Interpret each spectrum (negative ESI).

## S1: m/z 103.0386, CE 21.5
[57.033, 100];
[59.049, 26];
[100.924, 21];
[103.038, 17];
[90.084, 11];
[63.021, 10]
Losses from the precursor: CO2 to 59.049, CH2O2 to 57.033. It comes off at 23.0 min.

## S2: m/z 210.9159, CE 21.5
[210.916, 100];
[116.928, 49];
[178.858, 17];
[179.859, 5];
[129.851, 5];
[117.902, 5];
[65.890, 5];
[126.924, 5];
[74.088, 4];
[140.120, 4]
Likely inorganic or metal-containing ion. Estimated probability 0.80. It comes off at 23.0 min.

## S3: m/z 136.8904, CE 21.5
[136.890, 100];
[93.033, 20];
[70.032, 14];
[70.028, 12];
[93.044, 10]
Likely inorganic or metal-containing ion. This scan alone may not settle the call. Estimated probability 0.78. It comes off at 23.0 min.

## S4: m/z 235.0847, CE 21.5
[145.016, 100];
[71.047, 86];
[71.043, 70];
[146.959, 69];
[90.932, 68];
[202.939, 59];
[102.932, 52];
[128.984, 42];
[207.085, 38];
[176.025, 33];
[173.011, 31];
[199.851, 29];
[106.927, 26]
Likely inorganic or metal-containing ion. This scan alone may not settle the call. Estimated probability 0.78. It comes off at 23.0 min.

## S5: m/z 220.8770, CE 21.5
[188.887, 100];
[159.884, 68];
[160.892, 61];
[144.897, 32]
Likely inorganic or metal-containing ion. Estimated probability 0.80. It comes off at 23.0 min.

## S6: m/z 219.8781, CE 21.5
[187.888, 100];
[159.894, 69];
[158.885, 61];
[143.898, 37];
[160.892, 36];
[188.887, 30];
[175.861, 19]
Likely inorganic or metal-containing ion. Estimated probability 0.80. It comes off at 23.0 min.

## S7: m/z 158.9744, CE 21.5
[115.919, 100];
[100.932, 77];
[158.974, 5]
Likely inorganic or metal-containing ion. Estimated probability 0.80. It comes off at 23.0 min.

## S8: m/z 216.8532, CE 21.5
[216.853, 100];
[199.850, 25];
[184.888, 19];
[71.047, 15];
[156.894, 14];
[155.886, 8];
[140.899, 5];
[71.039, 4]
Likely inorganic or metal-containing ion. Estimated probability 0.80. It comes off at 23.0 min.

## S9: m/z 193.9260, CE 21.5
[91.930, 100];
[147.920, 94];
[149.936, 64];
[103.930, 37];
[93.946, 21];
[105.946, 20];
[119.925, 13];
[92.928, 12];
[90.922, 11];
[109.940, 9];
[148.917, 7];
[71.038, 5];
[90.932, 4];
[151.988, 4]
Likely inorganic or metal-containing ion. Estimated probability 0.80. It comes off at 23.0 min.

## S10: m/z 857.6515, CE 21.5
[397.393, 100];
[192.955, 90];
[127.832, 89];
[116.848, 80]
Tentative composition C52H89O9-. This scan alone may not settle the call. Some main peaks are unassigned, so the spectrum may be mixed. It comes off at 23.1 min.

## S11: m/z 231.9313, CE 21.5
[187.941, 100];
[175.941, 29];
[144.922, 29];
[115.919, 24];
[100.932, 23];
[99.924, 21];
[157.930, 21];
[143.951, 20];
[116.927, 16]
Likely inorganic or metal-containing ion. Estimated probability 0.80. It comes off at 23.1 min.

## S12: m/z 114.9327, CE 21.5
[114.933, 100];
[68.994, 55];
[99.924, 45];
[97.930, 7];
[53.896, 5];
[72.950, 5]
Likely inorganic or metal-containing ion. This scan alone may not settle the call. Estimated probability 0.78. The spectrum may be mixed. It comes off at 23.1 min.

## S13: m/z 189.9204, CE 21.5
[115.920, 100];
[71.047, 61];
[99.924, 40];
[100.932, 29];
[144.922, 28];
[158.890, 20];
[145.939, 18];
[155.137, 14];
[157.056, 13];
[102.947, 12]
Likely inorganic or metal-containing ion. Estimated probability 0.80. It comes off at 23.1 min.

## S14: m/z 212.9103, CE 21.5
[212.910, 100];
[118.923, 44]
Likely inorganic or metal-containing ion. Estimated probability 0.80. It comes off at 23.1 min.

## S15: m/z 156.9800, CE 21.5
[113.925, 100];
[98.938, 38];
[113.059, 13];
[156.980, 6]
Likely inorganic or metal-containing ion. Estimated probability 0.80. It comes off at 23.1 min.

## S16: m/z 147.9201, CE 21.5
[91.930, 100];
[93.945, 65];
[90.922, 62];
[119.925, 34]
Likely inorganic or metal-containing ion. Estimated probability 0.80. It comes off at 23.1 min.

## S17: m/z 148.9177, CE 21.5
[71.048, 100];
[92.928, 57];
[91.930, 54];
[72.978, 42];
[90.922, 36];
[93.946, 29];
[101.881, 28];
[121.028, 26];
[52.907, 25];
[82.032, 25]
Likely inorganic or metal-containing ion. Estimated probability 0.80. It comes off at 23.1 min.

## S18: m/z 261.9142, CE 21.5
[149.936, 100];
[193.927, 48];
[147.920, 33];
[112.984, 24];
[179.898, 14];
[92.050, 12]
Likely inorganic or metal-containing ion. Estimated probability 0.80. It comes off at 23.1 min.

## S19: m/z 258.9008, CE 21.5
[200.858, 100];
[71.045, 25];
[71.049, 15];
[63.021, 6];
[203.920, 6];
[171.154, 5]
Likely inorganic or metal-containing ion. Estimated probability 0.80. It comes off at 23.2 min.

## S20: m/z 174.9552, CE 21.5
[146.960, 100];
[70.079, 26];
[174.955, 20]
Likely inorganic or metal-containing ion. This scan alone may not settle the call. Estimated probability 0.78. It comes off at 23.2 min.

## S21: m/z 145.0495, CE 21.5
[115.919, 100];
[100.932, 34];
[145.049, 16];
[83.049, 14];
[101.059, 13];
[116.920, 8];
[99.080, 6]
Likely inorganic or metal-containing ion. Estimated probability 0.80. The spectrum may be mixed. It comes off at 23.2 min.

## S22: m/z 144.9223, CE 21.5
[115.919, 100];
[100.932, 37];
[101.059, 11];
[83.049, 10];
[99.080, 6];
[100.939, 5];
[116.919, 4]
Likely inorganic or metal-containing ion. Estimated probability 0.80. It comes off at 23.2 min.

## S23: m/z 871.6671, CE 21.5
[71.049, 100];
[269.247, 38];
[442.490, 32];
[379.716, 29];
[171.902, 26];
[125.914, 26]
Tentative composition C53H91O9-. It comes off at 23.2 min.

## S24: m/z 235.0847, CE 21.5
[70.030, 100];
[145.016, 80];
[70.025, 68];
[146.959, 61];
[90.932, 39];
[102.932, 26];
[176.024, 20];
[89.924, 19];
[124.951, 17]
Likely inorganic or metal-containing ion. This scan alone may not settle the call. Estimated probability 0.78. It comes off at 23.2 min.

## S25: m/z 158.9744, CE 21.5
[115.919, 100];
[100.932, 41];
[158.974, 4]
Likely inorganic or metal-containing ion. Estimated probability 0.80. It comes off at 23.2 min.

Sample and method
Organism: Solanum lycopersicum
Mass spectrometer: Thermo Q Exactive Plus Orbitrap
Preparation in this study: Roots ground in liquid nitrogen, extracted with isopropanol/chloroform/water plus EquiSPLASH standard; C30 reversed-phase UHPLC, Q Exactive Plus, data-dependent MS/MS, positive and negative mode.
Material: roots
Method: C30 reversed phase, negative mode
Extract: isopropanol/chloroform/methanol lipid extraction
Treatment: control (no waterlogging)
Strain: Moneymaker
Title: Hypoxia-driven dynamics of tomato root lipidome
